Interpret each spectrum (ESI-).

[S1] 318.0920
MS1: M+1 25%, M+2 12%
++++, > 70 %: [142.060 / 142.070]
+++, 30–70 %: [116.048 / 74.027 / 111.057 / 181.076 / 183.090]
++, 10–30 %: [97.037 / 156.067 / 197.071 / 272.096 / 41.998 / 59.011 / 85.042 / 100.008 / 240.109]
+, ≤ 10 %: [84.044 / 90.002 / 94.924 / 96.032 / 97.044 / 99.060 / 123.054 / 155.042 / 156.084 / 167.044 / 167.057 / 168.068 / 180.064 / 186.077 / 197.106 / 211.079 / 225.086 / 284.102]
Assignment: Neutral losses: C6H8O6 to 142.060. Low-mass fragments fit 111.057 C5H7N2O-, 85.042 C3H5N2O-. No formula scored well. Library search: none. Elutes at 187 s.

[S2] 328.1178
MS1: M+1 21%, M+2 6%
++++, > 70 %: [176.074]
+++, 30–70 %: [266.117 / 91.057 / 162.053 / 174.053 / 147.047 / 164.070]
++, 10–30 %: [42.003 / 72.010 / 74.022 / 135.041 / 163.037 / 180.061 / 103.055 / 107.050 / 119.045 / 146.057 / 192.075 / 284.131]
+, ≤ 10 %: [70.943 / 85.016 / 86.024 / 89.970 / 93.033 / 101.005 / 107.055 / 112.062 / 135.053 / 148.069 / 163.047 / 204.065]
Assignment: Best ion formula, uncertain: C18H18NO5-. Some main peaks are unassigned, so the spectrum may be mixed. Elutes at 184 s.

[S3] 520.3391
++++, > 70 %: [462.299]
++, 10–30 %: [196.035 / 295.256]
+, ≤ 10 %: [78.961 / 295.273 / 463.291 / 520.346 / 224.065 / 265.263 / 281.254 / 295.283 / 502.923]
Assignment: Tentatively the lipid LPC 18:1 (C26H52NO7P, [M-H]-). This ion alone may not settle the call. The spectrum may be mixed. Elutes at 185 s.
Annotated peaks: 520.346: C26H51NO7P- precursor; 462.299: C23H45NO6P- (loss of C3H6O)

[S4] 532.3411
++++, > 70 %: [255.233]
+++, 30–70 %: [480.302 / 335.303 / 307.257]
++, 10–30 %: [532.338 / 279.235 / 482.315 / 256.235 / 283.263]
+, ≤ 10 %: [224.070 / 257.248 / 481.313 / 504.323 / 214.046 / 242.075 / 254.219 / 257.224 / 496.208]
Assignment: Likely the lipid LPE 22:2 (C27H52NO7P, [M-H]-). Elutes at 182 s.
Annotated peaks: 532.338: C27H51NO7P- precursor; 283.263: C18H35O2-; 257.248: C16H33O2-; 255.233: C16H31O2-

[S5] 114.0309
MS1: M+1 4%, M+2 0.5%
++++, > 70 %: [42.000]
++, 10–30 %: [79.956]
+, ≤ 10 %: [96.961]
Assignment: Best ion formula, uncertain: C3H4N3O2-. Elutes at 183 s.

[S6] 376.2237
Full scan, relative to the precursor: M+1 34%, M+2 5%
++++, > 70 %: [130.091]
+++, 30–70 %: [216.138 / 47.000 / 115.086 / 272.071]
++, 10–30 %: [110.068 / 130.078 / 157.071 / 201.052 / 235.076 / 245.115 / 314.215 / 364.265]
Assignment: Best ion formula, uncertain: C20H30N3O4-. Some main peaks are unassigned, so the spectrum may be mixed. Elutes at 183 s.

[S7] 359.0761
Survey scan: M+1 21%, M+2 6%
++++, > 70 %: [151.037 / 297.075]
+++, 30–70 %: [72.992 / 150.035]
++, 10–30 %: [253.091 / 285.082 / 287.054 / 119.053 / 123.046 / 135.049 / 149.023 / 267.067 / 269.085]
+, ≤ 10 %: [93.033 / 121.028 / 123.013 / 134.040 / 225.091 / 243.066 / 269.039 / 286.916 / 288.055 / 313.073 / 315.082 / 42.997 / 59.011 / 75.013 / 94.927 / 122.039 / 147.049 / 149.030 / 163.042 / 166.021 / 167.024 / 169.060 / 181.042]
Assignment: Ion formula C18H15O8-; adduct and structure open. Some main peaks are unassigned, so the spectrum may be mixed. Elutes at 184 s.

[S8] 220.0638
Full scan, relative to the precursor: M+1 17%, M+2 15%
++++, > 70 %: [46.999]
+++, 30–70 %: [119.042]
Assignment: Ion formula C8H14NO4S-; adduct and structure open. A better scan would help confirm this. Some main peaks are unassigned, so the spectrum may be mixed. Elutes at 184 s.

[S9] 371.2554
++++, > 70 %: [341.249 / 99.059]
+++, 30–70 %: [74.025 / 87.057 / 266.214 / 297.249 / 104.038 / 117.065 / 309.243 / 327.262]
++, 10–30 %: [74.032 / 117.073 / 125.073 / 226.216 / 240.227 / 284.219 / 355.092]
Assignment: Ion formula C19H35N2O5-; adduct and structure open. A better scan would help confirm this. Elutes at 186 s.

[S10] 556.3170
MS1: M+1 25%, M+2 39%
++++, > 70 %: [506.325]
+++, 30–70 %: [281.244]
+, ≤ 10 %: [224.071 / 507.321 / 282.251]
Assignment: Ion formula C26H52ClNO7P-; adduct and structure open. Elutes at 187 s.

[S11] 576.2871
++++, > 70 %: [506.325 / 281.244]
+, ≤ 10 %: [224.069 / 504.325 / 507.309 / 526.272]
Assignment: Best ion formula, uncertain: C25H46F3NO8P-. This ion alone may not settle the call. Some main peaks are unassigned, so the spectrum may be mixed. The spectrum may be mixed. Elutes at 187 s.

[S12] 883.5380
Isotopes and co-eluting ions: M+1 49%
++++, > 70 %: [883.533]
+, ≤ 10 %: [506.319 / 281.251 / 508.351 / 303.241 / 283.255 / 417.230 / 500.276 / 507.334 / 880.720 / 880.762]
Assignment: C47H80O13P-; most likely C47H81O13P as [M-H]-. No structure assigned. A better scan would help confirm this. Elutes at 186 s.
Annotated peaks: 883.533: C47H80O13P- precursor; 507.334: C29H47O7-

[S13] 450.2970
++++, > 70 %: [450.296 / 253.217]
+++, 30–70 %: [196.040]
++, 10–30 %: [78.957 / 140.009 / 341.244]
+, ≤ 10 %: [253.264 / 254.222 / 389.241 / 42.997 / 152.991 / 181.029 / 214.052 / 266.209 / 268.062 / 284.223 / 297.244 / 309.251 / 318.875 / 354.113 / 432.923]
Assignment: Candidate ion formulas, none certain: C24H40N3O5- 0.26. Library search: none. Elutes at 186 s.

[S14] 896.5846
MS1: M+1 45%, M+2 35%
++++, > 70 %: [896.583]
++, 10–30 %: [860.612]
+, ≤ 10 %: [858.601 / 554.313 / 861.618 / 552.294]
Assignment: Tentatively the lipid Hex2Cer 34:1;O2 (C46H87NO13, [M+Cl]-). This ion alone may not settle the call. Elutes at 184 s.
Annotated peaks: 896.583: C46H87ClNO13- precursor; 860.612: C46H86NO13- (loss of HCl); 552.294: C26H47ClNO9-

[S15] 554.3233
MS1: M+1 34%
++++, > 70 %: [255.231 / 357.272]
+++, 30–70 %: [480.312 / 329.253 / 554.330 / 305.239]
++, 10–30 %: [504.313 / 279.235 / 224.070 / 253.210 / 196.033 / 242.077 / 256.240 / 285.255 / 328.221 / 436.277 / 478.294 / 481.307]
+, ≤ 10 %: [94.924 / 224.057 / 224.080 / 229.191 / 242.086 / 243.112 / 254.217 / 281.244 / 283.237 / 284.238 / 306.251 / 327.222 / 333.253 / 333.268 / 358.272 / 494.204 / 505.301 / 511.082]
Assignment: Tentatively the lipid LPE 22:2 (C27H52NO7P, [M+Na-2H]-). This ion alone may not settle the call. Elutes at 184 s.
Annotated peaks: 480.312: C23H47NO7P- (loss of C4H3Na); 358.272: C21H37NNaO2- (loss of C6H13O5P); 281.244: C16H34NaO2-; 255.231: C16H31O2-; 243.112: C10H21NaO3P-

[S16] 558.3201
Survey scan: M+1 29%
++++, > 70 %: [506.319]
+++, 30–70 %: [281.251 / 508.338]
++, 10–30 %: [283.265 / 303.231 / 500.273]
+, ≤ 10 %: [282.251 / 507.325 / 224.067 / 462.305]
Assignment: Best ion formula, uncertain: C26H52ClNO7P-. The selected precursor is its M+2 isotope peak. Elutes at 186 s.

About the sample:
Sample origin: Homo sapiens
Acquired on: ABI Sciex 6600 TripleTOF
Study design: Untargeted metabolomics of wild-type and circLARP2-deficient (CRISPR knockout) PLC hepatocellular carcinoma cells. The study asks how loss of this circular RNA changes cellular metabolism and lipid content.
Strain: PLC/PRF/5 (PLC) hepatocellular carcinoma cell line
Material: Cultured cells
Genotype: wild type
This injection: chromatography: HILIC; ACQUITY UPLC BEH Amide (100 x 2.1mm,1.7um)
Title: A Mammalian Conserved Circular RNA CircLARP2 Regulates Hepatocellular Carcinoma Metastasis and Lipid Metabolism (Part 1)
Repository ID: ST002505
